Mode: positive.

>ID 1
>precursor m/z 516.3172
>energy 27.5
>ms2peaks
67.055=10 <C5H7+>
81.071=11 <C6H9+>
95.086=15 <C7H11+>
137.060=100 <C8H9O2+>
163.075=17 <C10H11O2+>
177.091=31 <C11H13O2+>
191.106=9 <C12H15O2+>
301.215=7
319.227=23 <C20H31O3+ (loss of C6H15NO6)>
337.237=51 <C20H33O4+ (loss of C6H13NO5)>
$$$$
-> Tentative composition C26H46NO9+.

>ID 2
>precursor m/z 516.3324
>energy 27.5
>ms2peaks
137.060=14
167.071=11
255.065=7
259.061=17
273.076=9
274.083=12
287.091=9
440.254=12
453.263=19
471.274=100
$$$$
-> Mass differences fit C2H7N to 471.274. By mass alone: 167.071 C9H11O3+.

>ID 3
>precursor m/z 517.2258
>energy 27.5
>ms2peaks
137.060=1 <C8H9O2+>
347.093=1
355.173=5 <C16H28NaO7+ (loss of C6H10O5)>
517.226=100 <C22H38NaO12+ precursor>
$$$$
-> C22H38NaO12+; most likely C22H38O12 as [M+Na]+. No structure assigned.

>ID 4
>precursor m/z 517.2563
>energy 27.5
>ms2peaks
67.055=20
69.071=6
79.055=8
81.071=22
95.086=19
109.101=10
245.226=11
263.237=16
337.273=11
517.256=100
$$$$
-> By mass alone: 109.101 C8H13+, 95.086 C7H11+.

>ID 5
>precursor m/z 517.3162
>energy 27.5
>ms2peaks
137.060=17 <C8H9O2+>
151.075=73 <C9H11O2+>
152.047=24 <C8H8O3+•>
153.055=23 <C8H9O3+>
154.062=21 <C8H10O3+•>
167.070=23 <C9H11O3+>
168.042=100 <C8H8O4+•>
169.050=16 <C8H9O4+>
183.065=27 <C9H11O4+>
485.292=19 <C29H41O6+ (loss of CH4O)>
$$$$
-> C30H45O7+; most likely C30H44O7 as [M+H]+. No structure assigned.

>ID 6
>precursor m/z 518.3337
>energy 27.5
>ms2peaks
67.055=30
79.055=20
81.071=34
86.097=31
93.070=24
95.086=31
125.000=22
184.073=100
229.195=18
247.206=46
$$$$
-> By mass alone: 95.086 C7H11+, 93.070 C7H9+, 86.097 C5H12N+.

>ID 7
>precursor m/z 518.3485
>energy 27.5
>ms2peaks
79.055=9 <C6H7+>
125.060=41 <C7H9O2+>
137.060=36 <C8H9O2+>
151.076=38 <C9H11O2+>
153.054=56 <C8H9O3+>
163.075=91 <C10H11O2+>
177.091=65 <C11H13O2+>
191.108=8 <C12H15O2+>
477.222=14
483.312=100 <C30H43O5+ (loss of H2O + NH3)>
$$$$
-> Tentative composition C30H48NO6+.

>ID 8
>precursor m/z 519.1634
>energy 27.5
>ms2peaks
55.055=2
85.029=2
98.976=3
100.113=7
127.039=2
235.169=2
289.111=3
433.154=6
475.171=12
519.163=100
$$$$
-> By mass alone: 127.039 C6H7O3+, 100.113 C6H14N+.

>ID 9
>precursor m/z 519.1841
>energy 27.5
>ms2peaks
81.034=1 <C5H5O+>
85.029=1 <C4H5O2+>
93.070=2 <C7H9+>
105.070=1 <C8H9+>
190.023=3 <C8H7NaO4+•>
191.032=1 <C8H8NaO4+>
201.164=1 <C15H21+>
237.113=1 <C13H17O4+>
351.141=4 <C16H24NaO7+ (loss of C8H8O4)>
519.183=100 <C24H32NaO11+ precursor>
$$$$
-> Tentative composition C24H32NaO11+.

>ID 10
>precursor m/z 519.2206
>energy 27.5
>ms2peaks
69.034=1 <C4H5O+>
81.071=1
85.029=2 <C4H5O2+>
87.008=1 <C3H3O3+>
93.071=1 <C7H9+>
105.019=2 <C3H5O4+>
105.071=1 <C8H9+>
107.086=1 <C8H11+>
133.102=1 <C10H13+>
519.221=100 <C25H36NaO10+ precursor>
$$$$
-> Tentative composition C25H36NaO10+.

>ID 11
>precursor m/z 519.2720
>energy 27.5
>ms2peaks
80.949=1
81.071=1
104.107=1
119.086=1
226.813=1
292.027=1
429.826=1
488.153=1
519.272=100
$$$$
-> Tentative composition C30H40NaO6+.

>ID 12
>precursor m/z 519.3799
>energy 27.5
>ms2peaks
84.045=12 <C4H6NO+>
130.050=18 <C5H8NO3+>
137.060=66 <C8H9O2+>
147.076=28 <C5H11N2O3+>
151.075=100 <C9H11O2+>
163.076=19 <C10H11O2+>
177.091=26 <C11H13O2+>
317.247=19 <C21H33O2+>
373.310=29 <C25H41O2+ (loss of C5H10N2O3)>
387.326=35 <C26H43O2+ (loss of C4H8N2O3)>
$$$$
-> Tentative composition C30H51N2O5+.

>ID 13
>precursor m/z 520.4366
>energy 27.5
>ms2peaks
81.071=11 <C6H9+>
95.086=13 <C7H11+>
105.070=10 <C8H9+>
111.081=84 <C7H11O+>
121.101=84 <C9H13+>
123.081=30 <C8H11O+>
137.096=17 <C9H13O+>
147.117=9 <C11H15+>
165.128=27 <C11H17O+>
275.237=100 <C19H31O+>
$$$$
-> Tentative composition C32H58NO4+.
Ranked candidates for C32H54O4 [M+NH4]+: COCC1(C)C(OC)CCC2(C)C1CCC1(C)C2CC=C2C3CC(C)(C)C(O)C(O)C3(C)CCC21C (0.15); something else (0.85)

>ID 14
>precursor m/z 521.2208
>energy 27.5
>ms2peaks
209.045=1 <C10H9O5+>
210.048=1
335.095=2 <C11H20NaO10+ (loss of C10H18O3)>
389.178=2 <C16H30NaO9+ (loss of C5H8O4)>
521.220=100 <C21H38NaO13+ precursor>
$$$$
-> C21H38NaO13+; most likely C21H38O13 as [M+Na]+. No structure assigned.

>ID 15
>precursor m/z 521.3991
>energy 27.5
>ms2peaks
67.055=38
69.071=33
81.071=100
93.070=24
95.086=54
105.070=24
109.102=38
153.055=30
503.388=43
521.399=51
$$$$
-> Mass differences fit H2O to 503.388. By mass alone: 153.055 C8H9O3+, 109.102 C8H13+, 105.070 C8H9+, 95.086 C7H11+, 93.070 C7H9+.

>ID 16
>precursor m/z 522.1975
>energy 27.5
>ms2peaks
121.029=100 <C7H5O2+>
139.039=75 <C7H7O3+>
163.076=11 <C10H11O2+>
223.096=11 <C12H15O4+>
283.081=7 <C13H15O7+>
313.107=4 <C18H17O5+>
$$$$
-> C25H32NO11+; most likely C25H28O11 as [M+NH4]+. No structure assigned.

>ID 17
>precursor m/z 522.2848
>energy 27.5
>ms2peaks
67.055=26 <C5H7+>
69.071=15 <C5H9+>
81.071=25 <C6H9+>
86.097=16 <C5H12N+>
95.086=18 <C7H11+>
104.107=34 <C5H14NO+>
125.000=10 <C2H6O4P+>
184.073=29 <C5H15NO4P+>
185.077=11
337.274=100 <C21H37O3+ (loss of C3H8NO6P)>
$$$$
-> Tentatively the lipid LPS 18:2 (C24H44NO9P, [M+H]+).

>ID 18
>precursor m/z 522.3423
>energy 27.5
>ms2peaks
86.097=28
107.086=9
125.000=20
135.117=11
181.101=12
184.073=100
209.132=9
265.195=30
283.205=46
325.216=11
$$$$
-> Formula candidates: C29H48NO7+, score 0.79. Under C29H48NO7+: assigned ions: 283.205 C20H27O+, 265.195 C20H25+, 209.132 C16H17+, 181.101 C14H13+, 135.117 C10H15+, 107.086 C8H11+, 86.097 C5H12N+.

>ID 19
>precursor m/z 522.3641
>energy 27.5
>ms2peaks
69.071=38 <C5H9+>
71.050=31 <C4H7O+>
85.029=28 <C4H5O2+>
95.086=12 <C7H11+>
97.065=16 <C6H9O+>
135.117=43 <C10H15+>
153.127=76 <C10H17O+>
171.138=100 <C10H19O2+>
184.073=13 <C9H12O4+•>
189.148=23 <C10H21O3+>
$$$$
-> [M+NH4]+ of C26H48O9; probably Rha-C10-C10, CCCCCCCC(CC(=O)O)OC(=O)CC(CCCCCCC)OC1OC(C)C(O)C(O)C1O or a near isomer. Likely class: Fatty Acyls.
Ranked candidates for C26H48O9 [M+NH4]+: Rha-C10-C10, CCCCCCCC(CC(=O)O)OC(=O)CC(CCCCCCC)OC1OC(C)C(O)C(O)C1O (0.73); something else (0.27)

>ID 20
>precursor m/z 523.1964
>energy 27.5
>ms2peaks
111.044=29 <C6H7O2+>
139.039=31 <C7H7O3+>
149.023=25 <C8H5O3+>
153.018=22 <C7H5O4+>
167.034=57 <C8H7O4+>
195.029=76 <C9H7O5+>
213.055=37 <C13H9O3+>
311.164=18 <C20H23O3+>
329.174=66 <C20H25O4+ (loss of C9H6O5)>
523.197=100 <C29H31O9+ precursor>
$$$$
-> Tentative composition C29H31O9+.

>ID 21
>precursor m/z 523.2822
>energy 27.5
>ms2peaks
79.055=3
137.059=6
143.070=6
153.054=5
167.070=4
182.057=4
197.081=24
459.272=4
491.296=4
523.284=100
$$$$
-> By mass alone: 153.054 C8H9O3+, 143.070 C7H11O3+.

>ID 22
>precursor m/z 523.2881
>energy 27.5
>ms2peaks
123.045=1 <C7H7O2+>
185.042=1 <C6H10NaO5+>
203.053=1 <C6H12NaO6+>
259.080=1 <C9H16NaO7+>
505.282=1
523.288=100 <C26H44NaO9+ precursor>
$$$$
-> C26H44NaO9+; most likely C26H44O9 as [M+Na]+. No structure assigned.
Ranked candidates for C26H44O9 [M+Na]+: CC1=CCCC2C(C)(CCC(=CCO)CO)C(C)CC(O)C12COC1OC(CO)C(O)C(O)C1O (0.13); something else (0.87)

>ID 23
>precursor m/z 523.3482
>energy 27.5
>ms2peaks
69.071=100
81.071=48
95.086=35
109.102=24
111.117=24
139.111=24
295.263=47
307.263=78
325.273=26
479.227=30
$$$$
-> By mass alone: 139.111 C9H15O+, 111.117 C8H15+, 109.102 C8H13+, 95.086 C7H11+.

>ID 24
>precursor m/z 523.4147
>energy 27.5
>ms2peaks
67.055=28 <C5H7+>
69.071=46 <C5H9+>
81.071=100 <C6H9+>
95.086=39 <C7H11+>
105.070=29 <C8H9+>
109.102=27 <C8H13+>
125.060=22 <C7H9O2+>
153.055=47 <C8H9O3+>
505.404=46 <C35H53O2+ (loss of H2O)>
523.414=52 <C35H55O3+ precursor>
$$$$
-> C35H55O3+; most likely C35H54O3 as [M+H]+. No structure assigned.

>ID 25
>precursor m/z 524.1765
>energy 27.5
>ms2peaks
85.029=9 <C4H5O2+>
91.055=9 <C7H7+>
95.050=8 <C6H7O+>
105.034=60 <C7H5O+>
123.044=7 <C7H7O2+>
135.044=100 <C8H7O2+>
179.070=42 <C10H11O3+>
311.076=16 <C14H15O8+>
355.102=38 <C16H19O9+ (loss of C8H11NO3)>
480.229=8
$$$$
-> C24H30NO12+; most likely C24H26O12 as [M+NH4]+. No structure assigned.

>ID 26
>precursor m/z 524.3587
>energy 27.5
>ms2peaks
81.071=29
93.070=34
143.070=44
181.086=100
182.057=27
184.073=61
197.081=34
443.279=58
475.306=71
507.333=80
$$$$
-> Mass differences fit NH3 to 507.333. Formula candidates: C29H50NO7+, score 0.84. Under C29H50NO7+: main product ions: 507.333 C29H47O7+, 475.306 C28H43O6+, 443.279 C27H39O5+, 197.081 C10H13O4+, 181.086 C10H13O3+, 143.070 C7H11O3+, 93.070 C7H9+, 81.071 C6H9+.

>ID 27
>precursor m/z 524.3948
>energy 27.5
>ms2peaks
67.055=100 <C5H7+>
79.055=26 <C6H7+>
81.071=42 <C6H9+>
93.070=24 <C7H9+>
95.086=30 <C7H11+>
109.101=75 <C8H13+>
173.117=22 <C9H17O3+>
229.144=90 <C12H21O4+>
335.258=81 <C21H35O3+ (loss of C9H19NO3)>
489.358=37 <C30H49O5+ (loss of H2O + NH3)>
$$$$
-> Tentative composition C30H54NO6+.

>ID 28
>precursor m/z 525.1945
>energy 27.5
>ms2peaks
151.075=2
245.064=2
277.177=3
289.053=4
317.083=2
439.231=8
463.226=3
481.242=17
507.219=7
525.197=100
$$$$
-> Tentative composition C23H34NaO12+.

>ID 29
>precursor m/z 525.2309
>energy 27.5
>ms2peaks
277.105=3 <C13H18NaO5+>
277.177=5 <C15H26NaO3+>
305.172=2 <C16H26NaO4+>
421.221=2 <C21H34NaO7+ (loss of C3H4O4)>
439.231=15 <C21H36NaO8+ (loss of C3H2O3)>
481.241=32 <C23H38NaO9+ (loss of CO2)>
482.245=2
525.231=100 <C24H38NaO11+ precursor>
$$$$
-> C24H38NaO11+; most likely C24H38O11 as [M+Na]+. No structure assigned.

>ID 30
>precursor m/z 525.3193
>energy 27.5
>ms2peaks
93.071=1 <C7H9+>
139.075=3 <C8H11O2+>
151.076=1 <C9H11O2+>
167.070=4 <C9H11O3+>
233.117=1 <C14H17O3+>
423.250=17 <C25H36NaO4+ (loss of C5H10O2)>
493.294=2
525.319=100 <C30H46NaO6+ precursor>
$$$$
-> Tentative composition C30H46NaO6+.

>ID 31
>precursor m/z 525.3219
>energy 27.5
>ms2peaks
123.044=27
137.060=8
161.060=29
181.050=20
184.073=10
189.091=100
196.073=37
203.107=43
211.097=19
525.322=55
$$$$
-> By mass alone: 137.060 C8H9O2+, 123.044 C7H7O2+.

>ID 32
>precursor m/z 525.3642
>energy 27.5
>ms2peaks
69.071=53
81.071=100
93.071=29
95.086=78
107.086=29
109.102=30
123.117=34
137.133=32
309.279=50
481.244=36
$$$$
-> By mass alone: 137.133 C10H17+, 123.117 C9H15+, 109.102 C8H13+, 107.086 C8H11+, 95.086 C7H11+.

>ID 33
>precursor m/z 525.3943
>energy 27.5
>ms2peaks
67.055=37 <C5H7+>
69.071=46 <C5H9+>
71.086=40 <C5H11+>
81.071=70 <C6H9+>
95.086=38 <C7H11+>
105.070=44 <C8H9+>
109.101=67 <C8H13+>
119.085=37 <C9H11+>
507.383=100 <C34H51O3+ (loss of H2O)>
525.396=90 <C34H53O4+ precursor>
$$$$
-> Tentative composition C34H53O4+.

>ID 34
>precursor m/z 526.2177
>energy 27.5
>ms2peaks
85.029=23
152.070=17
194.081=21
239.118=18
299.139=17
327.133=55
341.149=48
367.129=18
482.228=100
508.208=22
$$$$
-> Mass differences fit H2O to 508.208, CO2 to 482.228. By mass alone: 152.070 C8H10NO2+. Formula candidates: C23H38NNaO9P+, score 0.48; C27H32N3O8+, score 0.09.

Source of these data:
Species named by the depositors: Ardisia japonica
Mass spectrometer: Q Exactive
Study: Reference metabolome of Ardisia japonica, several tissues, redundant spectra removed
